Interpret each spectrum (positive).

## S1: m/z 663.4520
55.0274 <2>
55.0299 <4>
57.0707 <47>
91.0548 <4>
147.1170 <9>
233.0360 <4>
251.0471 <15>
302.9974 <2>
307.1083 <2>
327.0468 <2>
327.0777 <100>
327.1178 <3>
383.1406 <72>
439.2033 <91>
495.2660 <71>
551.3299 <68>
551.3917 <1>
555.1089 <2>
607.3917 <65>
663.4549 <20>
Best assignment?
Tentative formulas, best first: C44H59N2O3+, score 0.12. Neutral losses: C4H8 to 607.3917. Low-mass fragments fit 147.1170 C11H15+, 57.0707 C4H9+. tR 5.2 min.

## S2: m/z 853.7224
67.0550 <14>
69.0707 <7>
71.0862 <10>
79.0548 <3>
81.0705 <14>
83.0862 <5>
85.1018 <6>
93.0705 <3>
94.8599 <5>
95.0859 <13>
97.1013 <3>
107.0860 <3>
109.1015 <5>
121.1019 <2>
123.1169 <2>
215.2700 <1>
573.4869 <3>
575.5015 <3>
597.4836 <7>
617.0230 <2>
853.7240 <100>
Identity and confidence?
Low-mass fragments fit 95.0859 C7H11+, 81.0705 C6H9+, 71.0862 C5H11+, 69.0707 C5H9+, 67.0550 C5H7+. tR 5.2 min.

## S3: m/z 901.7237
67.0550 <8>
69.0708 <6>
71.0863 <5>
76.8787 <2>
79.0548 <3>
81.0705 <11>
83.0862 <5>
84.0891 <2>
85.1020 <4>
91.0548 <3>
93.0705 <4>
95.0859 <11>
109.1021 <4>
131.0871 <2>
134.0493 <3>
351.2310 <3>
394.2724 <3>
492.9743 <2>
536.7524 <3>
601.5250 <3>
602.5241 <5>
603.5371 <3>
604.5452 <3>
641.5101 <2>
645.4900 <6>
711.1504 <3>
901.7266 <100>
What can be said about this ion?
Ion C57H98NaO6+, likely [M+Na]+ of C57H98O6; structure open. Class: Glycerolipids. tR 5.2 min.

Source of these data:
Sample origin: Mus musculus
MS platform: Q Exactive Plus
Study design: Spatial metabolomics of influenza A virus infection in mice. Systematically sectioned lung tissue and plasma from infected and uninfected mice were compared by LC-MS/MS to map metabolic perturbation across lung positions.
Run details: extract: methanol-water then dichloromethane-methanol; treatment: influenza A virus infection; method: C8 reverse phase, positive polarity, ddMS2, Q Exactive Plus; health: influenza; material: lung tissue; latitude and longitude as deposited: 35.19 N, 97.44 W
Title: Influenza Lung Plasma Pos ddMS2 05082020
